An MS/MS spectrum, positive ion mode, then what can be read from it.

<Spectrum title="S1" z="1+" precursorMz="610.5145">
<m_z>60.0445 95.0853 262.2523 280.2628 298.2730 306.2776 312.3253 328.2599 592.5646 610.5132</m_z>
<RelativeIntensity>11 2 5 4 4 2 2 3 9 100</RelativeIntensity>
<ann>"C2H6NO+" "C7H11+" "C18H32N+" "C18H34NO+" "C18H36NO2+" "C20H36NO+" "C20H42NO+" "C20H35NNaO+" "" "C38H69NNaO3+ precursor"</ann>
</Spectrum>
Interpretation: Likely formula C38H69NO3 ([M+Na]+, ion C38H69NNaO3+). This ion alone may not settle the call. Estimated probability 0.86. Observed at 693 s.

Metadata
Sample origin: Alternaria
Instrument: Q Exactive
This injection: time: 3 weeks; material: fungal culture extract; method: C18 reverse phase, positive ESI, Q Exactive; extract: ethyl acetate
Project: Chemical and Genetic Fungal Diversity
Accession: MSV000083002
